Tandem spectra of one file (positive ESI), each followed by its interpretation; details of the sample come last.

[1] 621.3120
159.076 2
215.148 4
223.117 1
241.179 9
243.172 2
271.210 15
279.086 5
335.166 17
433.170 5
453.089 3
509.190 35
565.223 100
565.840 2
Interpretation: Composition C33H51O7P2+; not identified further. A better scan would help confirm this. Some main peaks are unassigned, so the spectrum may be mixed. It comes off at 724 s.

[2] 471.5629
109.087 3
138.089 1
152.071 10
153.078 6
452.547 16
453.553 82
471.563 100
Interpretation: Precursor loses H2O to 453.553. Low-mass fragments fit 153.078 C6H9N4O+, 152.071 C8H10NO2+. Formula: undetermined. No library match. It comes off at 744 s.

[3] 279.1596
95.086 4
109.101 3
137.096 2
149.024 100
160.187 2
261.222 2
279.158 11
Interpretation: Tentatively Dibutyl phthalate, CCCCOC(=O)c1ccccc1C(=O)OCCCC or a related isomer (C16H22O4, [M+H]+). Likely class: Benzene and substituted derivatives. Confidence 0.52. It comes off at 709 s.
Assigned peaks: m/z 149.024 C8H5O3+; m/z 279.158 C16H23O4+ precursor
Chance of each structure for C16H22O4 [M+H]+: Dibutyl phthalate, CCCCOC(=O)c1ccccc1C(=O)OCCCC 0.52; Diisobutyl phthalate, CC(C)COC(=O)c1ccccc1C(=O)OCC(C)C 0.07; MEHP, CCCCC(CC)COC(=O)c1ccccc1C(=O)O 0.05; not listed 0.36

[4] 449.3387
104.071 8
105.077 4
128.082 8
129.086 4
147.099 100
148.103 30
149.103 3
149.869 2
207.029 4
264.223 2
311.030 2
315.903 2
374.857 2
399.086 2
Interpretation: Ion formula probably C26H45N2O4+. A better scan would help confirm this. Some main peaks are unassigned, so the spectrum may be mixed. It comes off at 692 s.

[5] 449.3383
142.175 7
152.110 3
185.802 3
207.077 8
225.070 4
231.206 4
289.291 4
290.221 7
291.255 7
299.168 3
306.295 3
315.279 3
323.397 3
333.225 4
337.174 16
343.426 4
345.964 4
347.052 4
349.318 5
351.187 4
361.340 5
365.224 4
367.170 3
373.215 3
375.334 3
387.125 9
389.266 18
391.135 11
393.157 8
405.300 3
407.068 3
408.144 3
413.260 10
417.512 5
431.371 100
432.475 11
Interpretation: Ion formula probably C26H45N2O4+. A better scan would help confirm this. It comes off at 685 s.

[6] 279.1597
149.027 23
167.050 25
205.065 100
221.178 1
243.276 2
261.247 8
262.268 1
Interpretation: Ion formula probably C16H23O4+. Some main peaks are unassigned, so the spectrum may be mixed. It comes off at 702 s.

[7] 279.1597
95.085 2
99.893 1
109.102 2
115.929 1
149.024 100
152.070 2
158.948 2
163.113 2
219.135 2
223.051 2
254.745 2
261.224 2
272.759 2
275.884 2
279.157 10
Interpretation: Ion C16H23O4+, likely [M+H]+ of C16H22O4; structure open. Likely class: Benzene and substituted derivatives. A better scan would help confirm this. Confidence 0.91. It comes off at 720 s.
Assigned peaks: m/z 149.024 C8H5O3+; m/z 279.157 C16H23O4+ precursor
Chance of each structure for C16H22O4 [M+H]+: Dibutyl phthalate, CCCCOC(=O)c1ccccc1C(=O)OCCCC 0.30; Diisobutyl phthalate, CC(C)COC(=O)c1ccccc1C(=O)OCC(C)C 0.05; Octyl hydrogen phthalate, CCCCCCCCOC(=O)c1ccccc1C(=O)O 0.04; not listed 0.61

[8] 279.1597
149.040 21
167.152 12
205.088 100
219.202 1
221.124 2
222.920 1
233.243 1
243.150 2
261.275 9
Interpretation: Composition C16H23O4+; not identified further. A better scan would help confirm this. It comes off at 721 s.

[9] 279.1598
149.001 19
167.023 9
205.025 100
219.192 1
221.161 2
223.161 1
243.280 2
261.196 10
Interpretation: Composition C16H23O4+; not identified further. A better scan would help confirm this. Some main peaks are unassigned, so the spectrum may be mixed. It comes off at 729 s.

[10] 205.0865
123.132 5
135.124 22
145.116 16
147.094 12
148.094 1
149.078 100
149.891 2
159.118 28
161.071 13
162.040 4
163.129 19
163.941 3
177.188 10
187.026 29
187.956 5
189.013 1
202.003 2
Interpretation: Ion formula probably C12H13O3+. A better scan would help confirm this. Some main peaks are unassigned, so the spectrum may be mixed. It comes off at 747 s.

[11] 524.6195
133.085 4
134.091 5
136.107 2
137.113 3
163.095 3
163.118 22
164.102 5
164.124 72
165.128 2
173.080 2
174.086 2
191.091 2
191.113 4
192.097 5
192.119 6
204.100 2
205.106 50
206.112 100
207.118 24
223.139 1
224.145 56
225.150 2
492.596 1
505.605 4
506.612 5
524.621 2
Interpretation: Likely inorganic or metal-containing ion. A better scan would help confirm this. Confidence 0.78. It comes off at 704 s.

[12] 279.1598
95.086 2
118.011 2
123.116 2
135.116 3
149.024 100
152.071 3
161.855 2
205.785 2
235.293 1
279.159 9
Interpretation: Tentatively Dibutyl phthalate, CCCCOC(=O)c1ccccc1C(=O)OCCCC or a related isomer (C16H22O4, [M+H]+). Likely class: Benzene and substituted derivatives. Confidence 0.52. It comes off at 728 s.
Assigned peaks: m/z 149.024 C8H5O3+; m/z 279.159 C16H23O4+ precursor
Chance of each structure for C16H22O4 [M+H]+: Dibutyl phthalate, CCCCOC(=O)c1ccccc1C(=O)OCCCC 0.52; Diisobutyl phthalate, CC(C)COC(=O)c1ccccc1C(=O)OCC(C)C 0.07; MEHP, CCCCC(CC)COC(=O)c1ccccc1C(=O)O 0.05; not listed 0.36

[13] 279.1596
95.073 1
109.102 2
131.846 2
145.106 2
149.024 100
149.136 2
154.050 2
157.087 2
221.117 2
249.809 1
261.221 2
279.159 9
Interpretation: Tentatively Dibutyl phthalate, CCCCOC(=O)c1ccccc1C(=O)OCCCC or a related isomer (C16H22O4, [M+H]+). Likely class: Benzene and substituted derivatives. Confidence 0.51. It comes off at 690 s.
Assigned peaks: m/z 149.024 C8H5O3+; m/z 279.159 C16H23O4+ precursor
Chance of each structure for C16H22O4 [M+H]+: Dibutyl phthalate, CCCCOC(=O)c1ccccc1C(=O)OCCCC 0.51; Diisobutyl phthalate, CC(C)COC(=O)c1ccccc1C(=O)OCC(C)C 0.07; MEHP, CCCCC(CC)COC(=O)c1ccccc1C(=O)O 0.05; not listed 0.37

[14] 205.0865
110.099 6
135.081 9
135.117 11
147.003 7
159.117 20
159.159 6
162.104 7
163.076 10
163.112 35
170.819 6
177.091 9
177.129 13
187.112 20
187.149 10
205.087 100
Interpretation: Ion formula probably C12H13O3+. A better scan would help confirm this. It comes off at 747 s.

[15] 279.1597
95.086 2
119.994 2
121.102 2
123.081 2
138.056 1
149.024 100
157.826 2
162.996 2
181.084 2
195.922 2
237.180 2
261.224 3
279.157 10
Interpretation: Tentatively Dibutyl phthalate, CCCCOC(=O)c1ccccc1C(=O)OCCCC or a related isomer (C16H22O4, [M+H]+). Likely class: Benzene and substituted derivatives. Confidence 0.51. It comes off at 701 s.
Assigned peaks: m/z 149.024 C8H5O3+; m/z 279.157 C16H23O4+ precursor
Chance of each structure for C16H22O4 [M+H]+: Dibutyl phthalate, CCCCOC(=O)c1ccccc1C(=O)OCCCC 0.51; Diisobutyl phthalate, CC(C)COC(=O)c1ccccc1C(=O)OCC(C)C 0.07; MEHP, CCCCC(CC)COC(=O)c1ccccc1C(=O)O 0.05; not listed 0.37

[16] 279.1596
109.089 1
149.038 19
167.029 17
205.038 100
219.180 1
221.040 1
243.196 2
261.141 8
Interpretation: Ion formula probably C16H23O4+. Some main peaks are unassigned, so the spectrum may be mixed. It comes off at 710 s.

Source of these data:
Acquired on: LTQ Velos ETD
Preparation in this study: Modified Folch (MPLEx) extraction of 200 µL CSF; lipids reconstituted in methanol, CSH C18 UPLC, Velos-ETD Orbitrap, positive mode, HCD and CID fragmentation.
Run type: pooled QC
Method: lipidomics LC-MS/MS positive mode
Data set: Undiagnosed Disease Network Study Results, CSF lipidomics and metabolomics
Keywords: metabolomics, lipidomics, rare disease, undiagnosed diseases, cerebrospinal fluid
